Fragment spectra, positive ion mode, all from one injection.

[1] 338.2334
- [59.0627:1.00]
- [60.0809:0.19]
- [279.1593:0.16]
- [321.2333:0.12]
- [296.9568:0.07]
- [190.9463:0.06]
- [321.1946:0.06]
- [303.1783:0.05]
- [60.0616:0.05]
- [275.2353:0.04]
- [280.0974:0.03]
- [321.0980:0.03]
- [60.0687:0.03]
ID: Losses from the precursor: C3H9N to 279.1593. Low-mass fragments fit 60.0809 C3H10N+. Eluted at 0.1 min.

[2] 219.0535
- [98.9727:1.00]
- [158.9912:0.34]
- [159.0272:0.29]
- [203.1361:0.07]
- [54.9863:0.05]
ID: Likely metal adduct ion. (p = 0.60). Eluted at 0.3 min.

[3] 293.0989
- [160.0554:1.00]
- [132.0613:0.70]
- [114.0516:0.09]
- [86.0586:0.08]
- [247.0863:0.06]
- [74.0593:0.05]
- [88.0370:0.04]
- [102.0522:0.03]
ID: Likely inorganic or metal-containing ion. This scan alone may not settle the call. (p = 0.78). Eluted at 0.3 min.

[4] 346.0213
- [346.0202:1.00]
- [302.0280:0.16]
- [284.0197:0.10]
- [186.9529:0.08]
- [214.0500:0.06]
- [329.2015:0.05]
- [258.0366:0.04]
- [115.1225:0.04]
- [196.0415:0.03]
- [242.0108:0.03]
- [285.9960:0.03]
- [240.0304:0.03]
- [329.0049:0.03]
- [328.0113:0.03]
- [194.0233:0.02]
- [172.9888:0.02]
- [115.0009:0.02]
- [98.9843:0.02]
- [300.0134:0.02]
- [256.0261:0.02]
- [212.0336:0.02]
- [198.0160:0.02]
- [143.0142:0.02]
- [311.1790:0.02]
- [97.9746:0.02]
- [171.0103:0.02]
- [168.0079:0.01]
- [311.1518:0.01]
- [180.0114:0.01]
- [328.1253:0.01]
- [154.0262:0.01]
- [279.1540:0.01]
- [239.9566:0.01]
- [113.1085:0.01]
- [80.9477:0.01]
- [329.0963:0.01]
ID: Likely metal adduct ion. (p = 0.65). Eluted at 0.4 min.

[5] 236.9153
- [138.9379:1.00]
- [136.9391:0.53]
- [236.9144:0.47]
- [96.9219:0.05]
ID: Likely inorganic or metal-containing ion. This scan alone may not settle the call. (p = 0.78). Eluted at 0.4 min.

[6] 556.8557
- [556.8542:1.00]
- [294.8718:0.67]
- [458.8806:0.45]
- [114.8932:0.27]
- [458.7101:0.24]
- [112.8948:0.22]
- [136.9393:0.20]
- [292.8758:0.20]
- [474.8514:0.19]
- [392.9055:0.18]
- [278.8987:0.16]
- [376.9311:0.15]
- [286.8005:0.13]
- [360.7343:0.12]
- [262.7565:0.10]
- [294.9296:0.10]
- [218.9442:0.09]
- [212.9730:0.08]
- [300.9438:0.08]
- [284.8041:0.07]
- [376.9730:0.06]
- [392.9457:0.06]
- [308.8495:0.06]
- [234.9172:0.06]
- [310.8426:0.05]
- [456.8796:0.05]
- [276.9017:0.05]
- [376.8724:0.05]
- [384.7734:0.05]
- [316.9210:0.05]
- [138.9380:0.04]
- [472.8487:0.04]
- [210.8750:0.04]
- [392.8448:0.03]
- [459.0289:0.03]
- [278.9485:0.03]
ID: Likely inorganic or metal-containing ion. (p = 0.80). Eluted at 0.4 min.

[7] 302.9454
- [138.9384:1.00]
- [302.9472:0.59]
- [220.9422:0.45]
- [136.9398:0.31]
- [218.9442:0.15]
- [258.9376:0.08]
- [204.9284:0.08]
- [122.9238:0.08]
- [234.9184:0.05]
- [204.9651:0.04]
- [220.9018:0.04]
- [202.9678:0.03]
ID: Likely inorganic or metal-containing ion. (p = 0.80). Eluted at 0.4 min.

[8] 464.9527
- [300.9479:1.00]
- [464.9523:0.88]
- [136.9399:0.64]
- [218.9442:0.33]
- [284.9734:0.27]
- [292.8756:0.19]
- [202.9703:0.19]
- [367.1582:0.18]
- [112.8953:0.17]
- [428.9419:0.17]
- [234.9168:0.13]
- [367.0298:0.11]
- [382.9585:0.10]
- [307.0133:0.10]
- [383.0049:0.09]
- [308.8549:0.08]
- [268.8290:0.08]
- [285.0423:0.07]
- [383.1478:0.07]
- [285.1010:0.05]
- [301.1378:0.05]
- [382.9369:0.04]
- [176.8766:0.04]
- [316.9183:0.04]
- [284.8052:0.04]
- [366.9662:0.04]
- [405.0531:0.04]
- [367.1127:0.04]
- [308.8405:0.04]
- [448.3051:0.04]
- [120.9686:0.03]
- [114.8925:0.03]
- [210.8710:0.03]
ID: Likely inorganic or metal-containing ion. (p = 0.80). Eluted at 0.4 min.

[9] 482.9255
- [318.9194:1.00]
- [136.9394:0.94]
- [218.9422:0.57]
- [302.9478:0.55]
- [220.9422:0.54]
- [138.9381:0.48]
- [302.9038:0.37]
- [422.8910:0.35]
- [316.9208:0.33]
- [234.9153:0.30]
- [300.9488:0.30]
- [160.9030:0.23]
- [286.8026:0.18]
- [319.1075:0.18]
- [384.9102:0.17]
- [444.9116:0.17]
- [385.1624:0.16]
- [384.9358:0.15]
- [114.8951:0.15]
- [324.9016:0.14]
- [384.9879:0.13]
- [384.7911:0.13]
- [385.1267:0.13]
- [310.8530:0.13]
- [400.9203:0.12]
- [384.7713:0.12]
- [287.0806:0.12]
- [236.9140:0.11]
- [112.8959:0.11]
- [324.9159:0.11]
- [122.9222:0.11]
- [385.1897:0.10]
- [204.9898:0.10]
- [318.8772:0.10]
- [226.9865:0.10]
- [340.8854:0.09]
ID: Likely inorganic or metal-containing ion. (p = 0.80). Eluted at 0.4 min.

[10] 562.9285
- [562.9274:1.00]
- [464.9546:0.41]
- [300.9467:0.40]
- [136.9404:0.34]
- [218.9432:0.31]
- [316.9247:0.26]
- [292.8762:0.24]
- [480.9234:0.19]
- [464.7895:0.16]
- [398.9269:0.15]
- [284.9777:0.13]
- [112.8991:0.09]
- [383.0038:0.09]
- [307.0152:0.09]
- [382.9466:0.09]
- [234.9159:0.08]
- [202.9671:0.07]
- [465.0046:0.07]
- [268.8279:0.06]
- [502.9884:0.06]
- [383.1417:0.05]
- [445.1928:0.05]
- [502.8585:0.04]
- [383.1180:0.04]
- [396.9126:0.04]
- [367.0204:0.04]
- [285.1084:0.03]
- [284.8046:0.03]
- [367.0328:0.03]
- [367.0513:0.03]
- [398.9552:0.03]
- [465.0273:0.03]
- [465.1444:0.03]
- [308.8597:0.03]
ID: Likely inorganic or metal-containing ion. (p = 0.80). Eluted at 0.5 min.

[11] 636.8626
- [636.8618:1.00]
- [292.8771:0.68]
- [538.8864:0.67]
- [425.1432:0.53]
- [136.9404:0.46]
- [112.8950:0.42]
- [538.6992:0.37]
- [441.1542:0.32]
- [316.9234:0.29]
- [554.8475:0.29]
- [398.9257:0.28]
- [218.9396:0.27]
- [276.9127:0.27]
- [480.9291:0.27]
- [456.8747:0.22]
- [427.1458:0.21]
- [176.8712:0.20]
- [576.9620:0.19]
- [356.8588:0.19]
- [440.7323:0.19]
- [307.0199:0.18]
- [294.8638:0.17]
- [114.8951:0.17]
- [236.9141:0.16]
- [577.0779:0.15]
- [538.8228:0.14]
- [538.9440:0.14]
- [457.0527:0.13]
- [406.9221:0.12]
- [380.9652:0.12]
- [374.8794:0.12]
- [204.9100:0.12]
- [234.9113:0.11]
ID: Likely inorganic or metal-containing ion. (p = 0.65). Eluted at 0.5 min.

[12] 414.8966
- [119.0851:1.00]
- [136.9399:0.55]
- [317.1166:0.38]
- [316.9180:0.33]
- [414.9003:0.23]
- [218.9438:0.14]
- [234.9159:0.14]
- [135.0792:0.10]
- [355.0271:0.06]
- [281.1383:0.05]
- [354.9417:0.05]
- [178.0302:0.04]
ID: Losses from the precursor: H3PO4 to 316.9180. Low-mass fragments fit 119.0851 C9H11+. Eluted at 0.5 min.

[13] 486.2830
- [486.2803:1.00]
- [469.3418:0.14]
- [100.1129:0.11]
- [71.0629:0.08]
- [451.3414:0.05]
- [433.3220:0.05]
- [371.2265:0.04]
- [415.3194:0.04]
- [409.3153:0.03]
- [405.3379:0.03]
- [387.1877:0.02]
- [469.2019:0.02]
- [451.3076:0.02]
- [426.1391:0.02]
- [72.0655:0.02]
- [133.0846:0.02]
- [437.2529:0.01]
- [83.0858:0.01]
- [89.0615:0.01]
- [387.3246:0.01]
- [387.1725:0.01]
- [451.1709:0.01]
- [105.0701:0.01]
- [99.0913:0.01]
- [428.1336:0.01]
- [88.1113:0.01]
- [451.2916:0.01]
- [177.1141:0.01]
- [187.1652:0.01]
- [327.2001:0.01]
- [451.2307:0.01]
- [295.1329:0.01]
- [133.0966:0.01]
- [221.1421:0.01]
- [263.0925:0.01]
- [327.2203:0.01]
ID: Low-mass fragments fit 133.0966 C5H13N2O2+, 105.0701 C8H9+, 100.1129 C6H14N+, 99.0913 C5H11N2+, 88.1113 C5H14N+, 83.0858 C6H11+. Eluted at 0.5 min.

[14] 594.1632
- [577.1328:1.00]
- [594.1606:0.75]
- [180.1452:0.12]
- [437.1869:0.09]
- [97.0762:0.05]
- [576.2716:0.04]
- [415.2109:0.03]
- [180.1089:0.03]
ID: Losses from the precursor: NH3 to 577.1328. Low-mass fragments fit 97.0762 C5H9N2+. Eluted at 0.7 min.

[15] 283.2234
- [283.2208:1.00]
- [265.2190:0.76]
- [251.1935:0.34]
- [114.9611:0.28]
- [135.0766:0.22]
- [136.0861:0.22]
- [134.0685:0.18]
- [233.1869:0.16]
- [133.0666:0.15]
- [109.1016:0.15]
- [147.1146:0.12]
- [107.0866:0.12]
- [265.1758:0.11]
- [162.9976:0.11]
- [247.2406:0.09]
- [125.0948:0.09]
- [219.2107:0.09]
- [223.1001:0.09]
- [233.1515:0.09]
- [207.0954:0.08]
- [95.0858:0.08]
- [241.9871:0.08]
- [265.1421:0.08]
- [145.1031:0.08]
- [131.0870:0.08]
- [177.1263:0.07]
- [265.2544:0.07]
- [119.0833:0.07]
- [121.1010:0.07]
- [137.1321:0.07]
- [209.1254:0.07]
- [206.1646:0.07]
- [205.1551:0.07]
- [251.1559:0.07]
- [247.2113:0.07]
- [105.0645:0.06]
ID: Low-mass fragments fit 136.0861 C7H10N3+. Eluted at 0.8 min.

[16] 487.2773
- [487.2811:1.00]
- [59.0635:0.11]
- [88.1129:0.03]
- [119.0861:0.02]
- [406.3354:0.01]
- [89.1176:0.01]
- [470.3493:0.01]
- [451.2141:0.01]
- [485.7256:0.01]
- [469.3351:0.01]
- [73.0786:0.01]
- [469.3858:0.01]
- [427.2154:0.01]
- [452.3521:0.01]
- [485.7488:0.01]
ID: Low-mass fragments fit 119.0861 C9H11+, 88.1129 C5H14N+. Eluted at 0.9 min.

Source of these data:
Study design: Lipidomics of HuH-7_Lok liver cells with stable overexpression of NAFLD-associated genes (TM6SF2 wild type and E167K variant) or antisense knockdown, grown in delipidated serum medium and loaded with oleic acid. The design compares variant and wild-type overexpression with vector controls, and knockdown with scrambled controls.
Method: positive mode QTOF
Run type: pooled QC
Data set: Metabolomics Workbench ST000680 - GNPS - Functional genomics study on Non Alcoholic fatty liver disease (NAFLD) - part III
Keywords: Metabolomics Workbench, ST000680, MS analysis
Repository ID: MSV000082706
